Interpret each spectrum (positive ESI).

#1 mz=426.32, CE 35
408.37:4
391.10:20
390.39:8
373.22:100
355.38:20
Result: Ion formula probably C24H44NO5+. A better scan would help confirm this. Elutes at 68.6 min.

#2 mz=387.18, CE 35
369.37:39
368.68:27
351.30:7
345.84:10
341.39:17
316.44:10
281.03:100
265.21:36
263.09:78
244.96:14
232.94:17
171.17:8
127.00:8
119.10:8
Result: Ion formula probably C22H27O6+. The call may need more than this one scan. Elutes at 71.9 min.

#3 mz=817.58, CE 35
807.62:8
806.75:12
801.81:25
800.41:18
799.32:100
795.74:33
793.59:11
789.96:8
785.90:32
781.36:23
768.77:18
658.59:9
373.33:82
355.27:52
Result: Ion formula probably C48H81O10+. The call may need more than this one scan. The spectrum may be mixed. Elutes at 68.6 min.

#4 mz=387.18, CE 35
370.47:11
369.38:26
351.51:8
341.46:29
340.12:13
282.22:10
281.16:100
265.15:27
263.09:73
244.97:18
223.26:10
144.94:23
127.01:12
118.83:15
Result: Ion formula probably C22H27O6+. The call may need more than this one scan. Elutes at 71.9 min.

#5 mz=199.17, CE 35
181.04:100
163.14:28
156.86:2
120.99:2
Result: The ion is C12H23O2+. A better scan would help confirm this. Elutes at 71.8 min.

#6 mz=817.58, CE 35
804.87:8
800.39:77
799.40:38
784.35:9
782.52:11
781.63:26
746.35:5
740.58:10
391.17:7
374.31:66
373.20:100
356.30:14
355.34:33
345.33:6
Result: Ion formula probably C48H81O10+. The call may need more than this one scan. Elutes at 68.7 min.

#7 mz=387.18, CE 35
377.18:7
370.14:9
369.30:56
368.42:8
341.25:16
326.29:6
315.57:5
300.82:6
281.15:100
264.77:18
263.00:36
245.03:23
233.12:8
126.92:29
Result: Ion formula probably C22H27O6+. The call may need more than this one scan. Elutes at 71.8 min.

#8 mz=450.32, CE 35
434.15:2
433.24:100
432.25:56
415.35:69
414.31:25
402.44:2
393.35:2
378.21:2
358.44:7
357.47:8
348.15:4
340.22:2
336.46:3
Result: Ion formula probably C26H44NO5+. The call may need more than this one scan. Elutes at 71.3 min.

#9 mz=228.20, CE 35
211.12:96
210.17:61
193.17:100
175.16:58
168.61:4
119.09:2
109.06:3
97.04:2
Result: Ion formula probably C13H26NO2+. A better scan would help confirm this. Elutes at 70.3 min.

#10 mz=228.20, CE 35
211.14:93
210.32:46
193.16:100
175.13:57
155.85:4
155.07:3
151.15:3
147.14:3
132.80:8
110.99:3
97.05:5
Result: Ion formula probably C13H26NO2+. A better scan would help confirm this. Elutes at 70.4 min.

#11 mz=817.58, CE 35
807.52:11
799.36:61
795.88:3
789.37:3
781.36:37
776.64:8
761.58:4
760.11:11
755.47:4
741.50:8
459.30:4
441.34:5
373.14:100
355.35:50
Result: Ion formula probably C48H81O10+. The call may need more than this one scan. Elutes at 68.6 min.

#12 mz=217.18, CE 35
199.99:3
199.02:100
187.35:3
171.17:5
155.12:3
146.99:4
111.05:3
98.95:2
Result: The ion is C12H25O3+. Another ion of the same compound would help confirm this. Elutes at 71.8 min.

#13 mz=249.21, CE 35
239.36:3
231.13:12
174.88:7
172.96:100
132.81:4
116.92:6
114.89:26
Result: Ion formula probably C13H29O4+. The call may need more than this one scan. Elutes at 71.8 min.

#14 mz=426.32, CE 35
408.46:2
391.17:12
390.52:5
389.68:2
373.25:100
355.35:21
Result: Ion formula probably C24H44NO5+. A better scan would help confirm this. Elutes at 68.6 min.

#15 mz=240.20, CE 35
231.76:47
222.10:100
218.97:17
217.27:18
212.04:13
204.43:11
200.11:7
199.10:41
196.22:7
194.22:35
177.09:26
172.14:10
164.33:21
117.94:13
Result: The ion is C14H26NO2+. Another ion of the same compound would help confirm this. Elutes at 71.9 min.

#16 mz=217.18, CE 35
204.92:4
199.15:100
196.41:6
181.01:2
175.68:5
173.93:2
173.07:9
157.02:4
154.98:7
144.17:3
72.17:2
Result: The ion is C12H25O3+. Another ion of the same compound would help confirm this. Elutes at 71.7 min.

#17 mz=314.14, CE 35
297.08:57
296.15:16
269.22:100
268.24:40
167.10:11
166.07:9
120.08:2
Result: Ion formula probably C18H20NO4+. The call may need more than this one scan. Elutes at 63.4 min.

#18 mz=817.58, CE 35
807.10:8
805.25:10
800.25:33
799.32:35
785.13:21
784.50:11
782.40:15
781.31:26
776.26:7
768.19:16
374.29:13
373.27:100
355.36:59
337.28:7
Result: Ion formula probably C48H81O10+. The call may need more than this one scan. Elutes at 68.8 min.

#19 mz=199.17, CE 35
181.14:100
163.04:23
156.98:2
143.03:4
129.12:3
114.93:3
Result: The ion is C12H23O2+. A better scan would help confirm this. Elutes at 71.8 min.

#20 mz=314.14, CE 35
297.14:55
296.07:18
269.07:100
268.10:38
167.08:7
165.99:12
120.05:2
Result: Ion formula probably C18H20NO4+. The call may need more than this one scan. Elutes at 63.4 min.

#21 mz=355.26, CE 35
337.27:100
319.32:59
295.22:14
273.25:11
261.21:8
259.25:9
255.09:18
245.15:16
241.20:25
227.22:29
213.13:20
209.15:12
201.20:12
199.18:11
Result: Ion formula probably C24H35O2+. The call may need more than this one scan. Elutes at 68.7 min.

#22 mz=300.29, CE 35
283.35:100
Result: Ion formula probably C18H38NO2+. A better scan would help confirm this. Elutes at 70.2 min.

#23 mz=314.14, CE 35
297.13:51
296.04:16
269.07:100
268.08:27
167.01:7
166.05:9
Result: Ion formula probably C18H20NO4+. The call may need more than this one scan. Elutes at 63.5 min.

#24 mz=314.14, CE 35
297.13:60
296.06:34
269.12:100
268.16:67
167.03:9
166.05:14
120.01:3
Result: Ion formula probably C18H20NO4+. The call may need more than this one scan. Elutes at 63.1 min.

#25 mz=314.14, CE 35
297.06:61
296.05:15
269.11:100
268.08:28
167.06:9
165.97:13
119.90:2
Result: Ion formula probably C18H20NO4+. The call may need more than this one scan. Elutes at 63.0 min.

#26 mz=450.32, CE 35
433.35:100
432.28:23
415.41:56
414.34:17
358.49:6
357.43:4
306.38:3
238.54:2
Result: Ion formula probably C26H44NO5+. The call may need more than this one scan. Elutes at 71.3 min.

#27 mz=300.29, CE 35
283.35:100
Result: Ion formula probably C18H38NO2+. A better scan would help confirm this. Elutes at 70.2 min.

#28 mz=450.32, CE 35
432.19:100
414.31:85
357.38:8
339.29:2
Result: Ion formula probably C26H44NO5+. The call may need more than this one scan. Elutes at 71.1 min.

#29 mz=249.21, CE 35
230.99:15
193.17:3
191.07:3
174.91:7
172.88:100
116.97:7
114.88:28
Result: Ion formula probably C13H29O4+. The call may need more than this one scan. Elutes at 71.7 min.

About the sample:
Listed for the study as a whole: food metagenome, blank sample
Acquired on: LTQ-FT (Thermo Fisher Scientific)
This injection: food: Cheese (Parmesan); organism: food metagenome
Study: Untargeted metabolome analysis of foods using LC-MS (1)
